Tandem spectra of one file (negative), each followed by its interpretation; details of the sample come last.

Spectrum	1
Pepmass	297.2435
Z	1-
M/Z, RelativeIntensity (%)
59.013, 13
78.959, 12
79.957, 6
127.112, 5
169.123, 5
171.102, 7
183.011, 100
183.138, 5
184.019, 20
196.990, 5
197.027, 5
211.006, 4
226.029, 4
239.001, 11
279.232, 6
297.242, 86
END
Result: Composition C18H33O3-; not identified further. Observed at 1.2 min. Collision energy 35.

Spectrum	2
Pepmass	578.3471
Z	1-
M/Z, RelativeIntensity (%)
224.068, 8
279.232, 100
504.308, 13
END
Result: Probably LPC 18:2, C26H50NO7P, as [M+CH3COO]-. Observed at 1.2 min. Collision energy 35.
Peak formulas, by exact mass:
- 224.068 C7H15NO5P-
- 279.232 C18H31O2-
- 504.308 C25H47NO7P- (C3H6O2 lost)

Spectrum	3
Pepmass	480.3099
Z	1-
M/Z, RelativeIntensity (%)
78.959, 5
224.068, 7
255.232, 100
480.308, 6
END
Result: Likely formula C23H48NO7P ([M-H]-, ion C23H47NO7P-). Observed at 1.2 min. Collision energy 35.
Peak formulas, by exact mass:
- 78.959 O3P-
- 224.068 C7H15NO5P-
- 255.232 C16H31O2-
- 480.308 C23H47NO7P- precursor
Ranked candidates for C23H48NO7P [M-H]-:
- CCCCCCCCCCCCCCCC(=O)OCC(O)COP(=O)(O)OCCN(C)C 30%
- none of these 70%

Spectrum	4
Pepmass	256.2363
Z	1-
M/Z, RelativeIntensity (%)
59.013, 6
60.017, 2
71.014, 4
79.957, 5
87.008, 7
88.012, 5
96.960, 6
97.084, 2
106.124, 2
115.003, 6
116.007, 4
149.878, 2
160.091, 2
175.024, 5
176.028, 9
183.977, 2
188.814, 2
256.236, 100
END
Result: Ion formula probably C16H31O2-. What was isolated is the M+1 isotope of that ion. Observed at 1.3 min. Collision energy 35.

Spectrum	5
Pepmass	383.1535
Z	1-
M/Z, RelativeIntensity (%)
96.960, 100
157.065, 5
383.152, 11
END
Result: Likely formula C19H28O6S ([M-H]-, ion C19H27O6S-). Observed at 1.3 min. Collision energy 35.
Peak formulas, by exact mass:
- 96.960 HO4S-
- 157.065 C11H9O-
- 383.152 C19H27O6S- precursor
Ranked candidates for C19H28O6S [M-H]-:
- 3beta-sulfooxy-16alpha-hydroxy-androst-5-en-17-one, CC12CCC3C(CC=C4CC(OS(=O)(=O)O)CCC43C)C1CC(O)C2=O 41%
- CC12CCC3C(C(O)C=C4CC(OS(=O)(=O)O)CCC43C)C1CCC2=O 4%
- none of these 55%

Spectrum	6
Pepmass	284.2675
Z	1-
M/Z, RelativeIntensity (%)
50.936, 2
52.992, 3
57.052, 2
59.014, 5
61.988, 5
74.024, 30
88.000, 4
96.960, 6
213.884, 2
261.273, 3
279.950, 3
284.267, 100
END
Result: Ion formula probably C18H35O2-. What was isolated is the M+1 isotope of that ion. Observed at 1.3 min. Collision energy 35.

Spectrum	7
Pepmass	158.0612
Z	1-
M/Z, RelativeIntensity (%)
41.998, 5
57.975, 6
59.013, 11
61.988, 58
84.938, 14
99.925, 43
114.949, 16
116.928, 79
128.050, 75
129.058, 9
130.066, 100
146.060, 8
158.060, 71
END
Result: Composition C10H8NO-; not identified further. Observed at 1.3 min. Collision energy 35.

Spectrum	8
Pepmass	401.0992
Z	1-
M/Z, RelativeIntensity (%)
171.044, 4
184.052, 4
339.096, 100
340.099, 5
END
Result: Ion formula probably C19H17N2O8-. Observed at 1.3 min. Collision energy 35.
Peak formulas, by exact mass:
- 171.044 C11H7O2-
- 339.096 C18H15N2O5- (CH2O3 lost)

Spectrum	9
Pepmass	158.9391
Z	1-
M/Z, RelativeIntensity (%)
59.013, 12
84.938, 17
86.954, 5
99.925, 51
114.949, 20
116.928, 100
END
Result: Likely inorganic or metal-containing ion. Observed at 1.3 min. Collision energy 35.

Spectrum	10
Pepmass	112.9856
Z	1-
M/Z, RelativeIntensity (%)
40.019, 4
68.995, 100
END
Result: [M-H]- of C2HF3O2; a weak lead is Trifluoroacetic acid, O=C(O)C(F)(F)F or something close to it. Observed at 1.3 min. Collision energy 35.
Peak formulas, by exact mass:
- 68.995 CF3- (CO2 lost)
Ranked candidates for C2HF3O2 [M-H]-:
- Trifluoroacetic acid, O=C(O)C(F)(F)F 49%
- none of these 51%

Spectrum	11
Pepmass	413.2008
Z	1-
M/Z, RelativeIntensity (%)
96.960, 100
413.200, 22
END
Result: Likely formula C21H34O6S ([M-H]-, ion C21H33O6S-). A better scan would help confirm this. Observed at 1.3 min. Collision energy 35.
Peak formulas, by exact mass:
- 96.960 HO4S-
- 413.200 C21H33O6S- precursor
Ranked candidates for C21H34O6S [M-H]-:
- CC(O)C1(O)CCC2C3CC=C4CC(OS(=O)(=O)O)CCC4(C)C3CCC21C 9%
- N-Palmitoyl Arginine, CC12CCC3C(CCC4CCCCC43C)C1CCC2=CC(O)(O)OS(=O)(=O)O 7%
- none of these 84%

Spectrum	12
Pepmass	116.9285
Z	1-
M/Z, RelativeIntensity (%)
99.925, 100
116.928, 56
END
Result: Likely inorganic or metal-containing ion. A better scan would help confirm this. Observed at 1.4 min. Collision energy 35.

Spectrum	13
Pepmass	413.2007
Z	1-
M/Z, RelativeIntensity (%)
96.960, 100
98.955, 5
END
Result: Likely formula C21H34O6S ([M-H]-, ion C21H33O6S-). Observed at 1.4 min. Collision energy 35.
Peak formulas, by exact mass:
- 96.960 HO4S-
Ranked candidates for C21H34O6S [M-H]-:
- CC(O)C1(O)CCC2C3CC=C4CC(OS(=O)(=O)O)CCC4(C)C3CCC21C 14%
- N-Palmitoyl Arginine, CC12CCC3C(CCC4CCCCC43C)C1CCC2=CC(O)(O)OS(=O)(=O)O 11%
- none of these 75%

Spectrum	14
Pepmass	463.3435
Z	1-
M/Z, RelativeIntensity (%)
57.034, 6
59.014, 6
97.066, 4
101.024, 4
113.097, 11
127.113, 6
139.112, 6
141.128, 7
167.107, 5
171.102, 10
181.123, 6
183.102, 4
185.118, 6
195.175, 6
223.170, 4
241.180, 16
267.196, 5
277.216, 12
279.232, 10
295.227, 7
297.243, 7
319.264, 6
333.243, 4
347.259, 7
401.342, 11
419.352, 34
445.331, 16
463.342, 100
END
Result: Likely formula C28H48O5 ([M-H]-, ion C28H47O5-). Observed at 1.4 min. Collision energy 35.
Peak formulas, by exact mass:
- 57.034 C3H5O-
- 59.014 C2H3O2-
- 97.066 C6H9O-
- 101.024 C4H5O3-
- 113.097 C7H13O-
- 127.113 C8H15O-
- 139.112 C9H15O-
- 141.128 C9H17O-
- 167.107 C10H15O2-
- 171.102 C9H15O3-
- 181.123 C11H17O2-
- 183.102 C10H15O3-
- 185.118 C10H17O3-
- 195.175 C13H23O-
- 223.170 C14H23O2-
- 241.180 C14H25O3-
- 267.196 C16H27O3- (C12H20O2 lost)
- 277.216 C18H29O2- (C10H18O3 lost)
- 279.232 C18H31O2- (C10H16O3 lost)
- 295.227 C18H31O3- (C10H16O2 lost)
- 297.243 C18H33O3- (C10H14O2 lost)
- 319.264 C21H35O2- (C7H12O3 lost)
- 333.243 C21H33O3- (C7H14O2 lost)
- 445.331 C28H45O4- (H2O lost)
- 463.342 C28H47O5- precursor

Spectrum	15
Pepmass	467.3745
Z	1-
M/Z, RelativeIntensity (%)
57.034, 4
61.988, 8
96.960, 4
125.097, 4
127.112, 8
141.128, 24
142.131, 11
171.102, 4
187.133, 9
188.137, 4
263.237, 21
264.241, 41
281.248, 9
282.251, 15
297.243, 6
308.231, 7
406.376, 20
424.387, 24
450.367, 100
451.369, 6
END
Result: Composition C28H51O5-; not identified further. A better scan would help confirm this. Much of the strong signal is not assigned to this ion. Observed at 1.4 min. Collision energy 35.

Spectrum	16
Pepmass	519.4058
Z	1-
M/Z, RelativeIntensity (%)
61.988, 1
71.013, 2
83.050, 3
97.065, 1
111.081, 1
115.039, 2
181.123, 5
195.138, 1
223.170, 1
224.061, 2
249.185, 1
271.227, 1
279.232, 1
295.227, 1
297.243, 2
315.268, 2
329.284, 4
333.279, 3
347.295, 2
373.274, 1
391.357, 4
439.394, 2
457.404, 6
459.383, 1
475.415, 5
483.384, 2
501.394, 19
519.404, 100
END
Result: Likely formula C32H56O5 ([M-H]-, ion C32H55O5-). Observed at 1.4 min. Collision energy 35.
Peak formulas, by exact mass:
- 71.013 C3H3O2-
- 83.050 C5H7O-
- 97.065 C6H9O-
- 111.081 C7H11O-
- 115.039 C5H7O3-
- 181.123 C11H17O2-
- 195.138 C12H19O2-
- 223.170 C14H23O2-
- 249.185 C16H25O2-
- 271.227 C16H31O3-
- 279.232 C18H31O2-
- 295.227 C18H31O3-
- 297.243 C18H33O3-
- 315.268 C22H35O-
- 329.284 C23H37O- (C9H18O4 lost)
- 333.279 C22H37O2- (C10H18O3 lost)
- 347.295 C23H39O2- (C9H16O3 lost)
- 373.274 C24H37O3- (C8H18O2 lost)
- 391.357 C26H47O2- (C6H8O3 lost)
- 457.404 C31H53O2- (CH2O3 lost)
- 459.383 C30H51O3- (C2H4O2 lost)
- 475.415 C31H55O3- (CO2 lost)
- 519.404 C32H55O5- precursor

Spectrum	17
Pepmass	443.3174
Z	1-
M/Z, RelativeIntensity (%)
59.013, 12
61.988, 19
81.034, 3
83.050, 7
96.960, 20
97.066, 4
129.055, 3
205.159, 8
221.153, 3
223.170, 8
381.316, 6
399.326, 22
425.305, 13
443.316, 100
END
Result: Losses from the precursor: H2O to 425.305, CO2 to 399.326. Low-mass fragments fit 129.055 C6H9O3-, 97.066 C6H9O-, 83.050 C5H7O-, 81.034 C5H5O-, 59.013 C2H3O2-. Observed at 1.4 min. Collision energy 35.

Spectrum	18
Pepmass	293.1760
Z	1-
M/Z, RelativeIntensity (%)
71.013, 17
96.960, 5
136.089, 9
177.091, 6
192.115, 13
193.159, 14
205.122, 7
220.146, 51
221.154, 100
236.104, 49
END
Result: Likely CC(C)(C)C1=CC(O)(CCC(=O)O)C=C(C(C)(C)C)C1=O or a close isomer (C17H26O4, [M-H]-). Likely class: Prenol lipids. Observed at 1.4 min. Collision energy 35.
Peak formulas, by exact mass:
- 71.013 C3H3O2-
- 177.091 C11H13O2- (C6H12O2 lost)
- 192.115 C12H16O2-•
- 193.159 C13H21O- (C4H4O3 lost)
- 205.122 C13H17O2- (C4H8O2 lost)
- 220.146 C14H20O2-•
- 221.154 C14H21O2- (C3H4O2 lost)
- 236.104 C13H16O4-•
Ranked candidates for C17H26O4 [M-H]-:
- CC(C)(C)C1=CC(O)(CCC(=O)O)C=C(C(C)(C)C)C1=O 48%
- none of these 52%

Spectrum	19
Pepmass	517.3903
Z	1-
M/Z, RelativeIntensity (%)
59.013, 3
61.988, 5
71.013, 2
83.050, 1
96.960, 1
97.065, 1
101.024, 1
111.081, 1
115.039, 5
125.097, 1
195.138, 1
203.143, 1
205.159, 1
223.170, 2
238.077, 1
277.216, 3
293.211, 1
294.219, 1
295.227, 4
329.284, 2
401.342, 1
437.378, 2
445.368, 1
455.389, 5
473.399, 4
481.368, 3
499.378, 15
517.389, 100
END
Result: Composition C32H53O5-; not identified further. Observed at 1.4 min. Collision energy 35.

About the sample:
Organism: Homo sapiens
Instrument: Thermo Orbitrap Fusion Lumos Tribrid
Run details: material: bone marrow serum; treatment: CD19 CAR T cell therapy; time: day 28 after CAR T infusion; clinical group: leukemia, short-term responder to CD19 CAR T therapy; method: HILIC negative; sample source: Bone marrow serum
Project: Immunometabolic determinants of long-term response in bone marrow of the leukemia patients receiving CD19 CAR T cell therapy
